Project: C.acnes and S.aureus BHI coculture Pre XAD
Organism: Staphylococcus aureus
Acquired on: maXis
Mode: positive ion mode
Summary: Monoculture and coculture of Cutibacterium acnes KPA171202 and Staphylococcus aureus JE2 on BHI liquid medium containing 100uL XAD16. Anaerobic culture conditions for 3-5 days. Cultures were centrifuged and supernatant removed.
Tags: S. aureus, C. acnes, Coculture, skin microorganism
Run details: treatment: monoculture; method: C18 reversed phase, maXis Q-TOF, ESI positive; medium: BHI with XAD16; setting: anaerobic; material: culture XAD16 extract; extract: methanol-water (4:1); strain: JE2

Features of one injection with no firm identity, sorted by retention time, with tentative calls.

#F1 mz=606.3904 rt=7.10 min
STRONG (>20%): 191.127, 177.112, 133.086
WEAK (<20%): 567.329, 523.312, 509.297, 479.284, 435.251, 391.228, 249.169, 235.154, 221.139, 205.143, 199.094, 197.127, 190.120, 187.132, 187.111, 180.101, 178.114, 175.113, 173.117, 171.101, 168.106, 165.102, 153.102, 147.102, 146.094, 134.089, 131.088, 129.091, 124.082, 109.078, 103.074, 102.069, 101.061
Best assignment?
Small ions: 147.102 C7H15O3+.

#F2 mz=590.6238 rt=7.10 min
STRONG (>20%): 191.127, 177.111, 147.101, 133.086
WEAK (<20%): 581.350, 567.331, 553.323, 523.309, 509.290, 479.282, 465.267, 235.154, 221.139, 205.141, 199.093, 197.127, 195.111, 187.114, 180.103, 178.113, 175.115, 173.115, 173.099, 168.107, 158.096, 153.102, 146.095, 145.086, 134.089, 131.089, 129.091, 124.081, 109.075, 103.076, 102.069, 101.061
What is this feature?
Small ions: 158.096 C11H12N+, 129.091 C7H13O2+, 103.076 C5H11O2+, 101.061 C5H9O2+.

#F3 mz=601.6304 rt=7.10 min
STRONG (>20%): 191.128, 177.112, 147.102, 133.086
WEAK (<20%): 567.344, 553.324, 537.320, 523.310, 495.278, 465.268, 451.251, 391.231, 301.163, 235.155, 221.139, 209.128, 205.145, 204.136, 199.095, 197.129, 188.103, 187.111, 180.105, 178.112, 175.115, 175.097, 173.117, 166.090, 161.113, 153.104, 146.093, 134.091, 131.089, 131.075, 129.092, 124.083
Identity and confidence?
Small ions: 133.086 C6H13O3+, 129.092 C7H13O2+. Often a marker: 133.086 (polyethylene glycol unit); isomers are possible.

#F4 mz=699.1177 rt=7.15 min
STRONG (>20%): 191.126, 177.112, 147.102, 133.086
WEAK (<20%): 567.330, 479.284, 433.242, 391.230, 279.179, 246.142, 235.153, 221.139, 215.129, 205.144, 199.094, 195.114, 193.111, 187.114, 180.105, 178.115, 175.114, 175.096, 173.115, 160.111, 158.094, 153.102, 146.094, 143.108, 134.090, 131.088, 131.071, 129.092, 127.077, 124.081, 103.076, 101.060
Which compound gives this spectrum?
Small ions: 147.102 C7H15O3+, 103.076 C5H11O2+, 101.060 C5H9O2+.

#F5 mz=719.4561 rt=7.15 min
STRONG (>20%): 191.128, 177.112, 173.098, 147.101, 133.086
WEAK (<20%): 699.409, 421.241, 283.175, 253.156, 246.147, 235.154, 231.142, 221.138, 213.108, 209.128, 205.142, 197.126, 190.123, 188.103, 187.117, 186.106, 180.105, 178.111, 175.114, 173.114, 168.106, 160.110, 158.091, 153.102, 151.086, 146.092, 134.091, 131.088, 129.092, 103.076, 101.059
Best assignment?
Small ions: 103.076 C5H11O2+.

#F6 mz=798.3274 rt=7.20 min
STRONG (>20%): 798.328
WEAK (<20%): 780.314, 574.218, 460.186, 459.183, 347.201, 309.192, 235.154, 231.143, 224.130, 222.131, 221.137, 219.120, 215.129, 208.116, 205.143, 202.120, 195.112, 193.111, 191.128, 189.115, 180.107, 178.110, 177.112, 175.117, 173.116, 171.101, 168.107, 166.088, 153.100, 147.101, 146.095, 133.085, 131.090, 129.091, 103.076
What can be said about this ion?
Ion C35H49N7NaO13+, likely [M+Na]+ of C35H49N7O13; structure open. Another ion of the same compound would help confirm this.
Peak assignments: m/z 798.328 precursor | m/z 780.314 C35H47N7NaO12+ (loss of H2O) | m/z 231.143 C7H20N4NaO3+ | m/z 215.129 C12H15N4+ | m/z 195.112 C10H15N2O2+ | m/z 178.110 C10H14N2O+• | m/z 171.101 C9H15O3+ | m/z 153.100 C6H14N2NaO+ | m/z 147.101 C7H15O3+ | m/z 146.095 C8H13NNa+ | m/z 133.085 C6H13O3+ | m/z 129.091 C7H13O2+ | m/z 103.076 C5H11O2+

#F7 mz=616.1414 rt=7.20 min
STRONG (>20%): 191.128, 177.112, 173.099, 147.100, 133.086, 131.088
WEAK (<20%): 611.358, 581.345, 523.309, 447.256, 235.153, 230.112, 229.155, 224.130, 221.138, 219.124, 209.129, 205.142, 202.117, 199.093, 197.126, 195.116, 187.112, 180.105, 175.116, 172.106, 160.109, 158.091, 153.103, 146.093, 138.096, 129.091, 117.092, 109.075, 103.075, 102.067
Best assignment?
Small ions: 153.103 C8H13N2O+, 117.092 C6H13O2+, 109.075 C6H9N2+.

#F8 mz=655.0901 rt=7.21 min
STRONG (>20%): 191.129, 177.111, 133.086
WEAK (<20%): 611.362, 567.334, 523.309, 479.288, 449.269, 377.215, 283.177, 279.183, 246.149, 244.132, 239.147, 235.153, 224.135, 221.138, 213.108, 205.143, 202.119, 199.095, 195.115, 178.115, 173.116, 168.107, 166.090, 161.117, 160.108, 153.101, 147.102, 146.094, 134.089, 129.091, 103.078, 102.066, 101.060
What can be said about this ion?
Small ions: 147.102 C7H15O3+, 129.091 C7H13O2+, 101.060 C5H9O2+.

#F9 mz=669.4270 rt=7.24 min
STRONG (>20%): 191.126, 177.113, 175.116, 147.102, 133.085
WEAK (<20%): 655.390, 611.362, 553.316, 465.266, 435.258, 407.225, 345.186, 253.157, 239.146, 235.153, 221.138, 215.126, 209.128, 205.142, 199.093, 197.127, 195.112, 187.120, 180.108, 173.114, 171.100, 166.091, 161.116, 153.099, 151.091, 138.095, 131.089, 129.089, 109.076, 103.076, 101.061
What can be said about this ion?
Small ions: 109.076 C6H9N2+, 103.076 C5H11O2+.

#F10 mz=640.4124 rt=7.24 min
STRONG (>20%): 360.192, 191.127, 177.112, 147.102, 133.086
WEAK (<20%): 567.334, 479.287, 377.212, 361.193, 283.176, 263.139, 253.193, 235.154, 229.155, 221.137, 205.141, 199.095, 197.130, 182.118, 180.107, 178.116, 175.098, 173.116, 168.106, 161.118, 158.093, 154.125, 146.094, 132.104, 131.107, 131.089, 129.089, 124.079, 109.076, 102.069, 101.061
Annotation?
Small ions: 147.102 C7H15O3+, 131.107 C7H15O2+, 109.076 C6H9N2+.

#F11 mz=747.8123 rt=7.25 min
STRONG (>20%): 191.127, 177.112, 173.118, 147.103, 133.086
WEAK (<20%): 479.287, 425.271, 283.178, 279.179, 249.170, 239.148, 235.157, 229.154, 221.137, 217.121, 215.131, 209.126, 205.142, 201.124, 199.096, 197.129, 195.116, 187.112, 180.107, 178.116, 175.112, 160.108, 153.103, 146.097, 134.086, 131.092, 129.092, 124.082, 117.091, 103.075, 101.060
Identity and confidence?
Small ions: 153.103 C8H13N2O+, 146.097 C10H12N+, 117.091 C6H13O2+, 101.060 C5H9O2+.

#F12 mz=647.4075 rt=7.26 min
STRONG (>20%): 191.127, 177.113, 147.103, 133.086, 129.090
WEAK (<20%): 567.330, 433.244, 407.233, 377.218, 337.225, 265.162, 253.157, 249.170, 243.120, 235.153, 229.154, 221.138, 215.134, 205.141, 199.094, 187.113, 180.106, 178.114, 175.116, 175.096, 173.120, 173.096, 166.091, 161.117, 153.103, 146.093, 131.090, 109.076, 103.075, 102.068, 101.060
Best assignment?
Small ions: 153.103 C8H13N2O+, 109.076 C6H9N2+.

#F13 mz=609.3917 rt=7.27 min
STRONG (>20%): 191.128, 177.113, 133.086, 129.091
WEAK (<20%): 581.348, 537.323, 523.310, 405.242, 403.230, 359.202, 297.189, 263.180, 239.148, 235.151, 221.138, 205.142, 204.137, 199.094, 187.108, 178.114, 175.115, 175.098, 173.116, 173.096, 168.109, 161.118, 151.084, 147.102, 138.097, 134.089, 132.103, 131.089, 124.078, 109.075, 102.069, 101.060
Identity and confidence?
Small ions: 161.118 C8H17O3+, 147.102 C7H15O3+, 109.075 C6H9N2+, 101.060 C5H9O2+.

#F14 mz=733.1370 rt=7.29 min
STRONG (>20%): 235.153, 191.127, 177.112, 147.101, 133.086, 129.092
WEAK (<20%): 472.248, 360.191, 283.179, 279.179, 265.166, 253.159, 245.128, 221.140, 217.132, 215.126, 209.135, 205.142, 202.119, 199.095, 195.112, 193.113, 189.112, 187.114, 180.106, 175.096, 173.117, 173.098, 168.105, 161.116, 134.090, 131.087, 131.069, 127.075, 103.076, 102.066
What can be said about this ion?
Small ions: 129.092 C7H13O2+, 103.076 C5H11O2+.

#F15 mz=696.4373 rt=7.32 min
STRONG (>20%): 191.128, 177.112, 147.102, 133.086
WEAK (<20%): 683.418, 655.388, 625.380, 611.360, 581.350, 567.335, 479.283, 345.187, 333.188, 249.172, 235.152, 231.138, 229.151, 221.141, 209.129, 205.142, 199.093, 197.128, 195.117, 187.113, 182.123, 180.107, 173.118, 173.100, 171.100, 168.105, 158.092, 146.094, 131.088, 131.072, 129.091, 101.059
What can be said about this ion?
[M+NH4]+ of C30H62O16; a weak lead is HO-PEG15-OH, OCCOCCOCCOCCOCCOCCOCCOCCOCCOCCOCCOCCOCCOCCOCCO or something close to it.
Peak assignments: m/z 625.380 C30H57O13+ (loss of H9NO3) | m/z 611.360 C29H55O13+ (loss of CH11NO3) | m/z 581.350 C28H53O12+ | m/z 567.335 C27H51O12+ | m/z 231.138 C15H19O2+ | m/z 221.141 C13H19NO2+• | m/z 205.142 C10H21O4+ | m/z 195.117 C15H15+ | m/z 191.128 C9H19O4+ | m/z 177.112 C8H17O4+ | m/z 173.118 C9H17O3+ | m/z 147.102 C7H15O3+ | m/z 133.086 C6H13O3+ | m/z 129.091 C7H13O2+ | m/z 101.059 C5H9O2+
Ranked candidates for C30H62O16 [M+NH4]+: HO-PEG15-OH, OCCOCCOCCOCCOCCOCCOCCOCCOCCOCCOCCOCCOCCOCCOCCO: 0.44 | none of these: 0.56

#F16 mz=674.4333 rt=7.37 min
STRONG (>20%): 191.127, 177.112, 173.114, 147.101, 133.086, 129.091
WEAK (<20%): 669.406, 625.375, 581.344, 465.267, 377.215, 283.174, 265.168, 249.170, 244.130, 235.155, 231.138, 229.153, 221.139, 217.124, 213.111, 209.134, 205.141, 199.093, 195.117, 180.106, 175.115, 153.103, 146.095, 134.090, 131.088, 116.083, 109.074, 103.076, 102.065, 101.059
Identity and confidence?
Small ions: 153.103 C8H13N2O+, 129.091 C7H13O2+, 103.076 C5H11O2+, 102.065 C3H8N3O+.
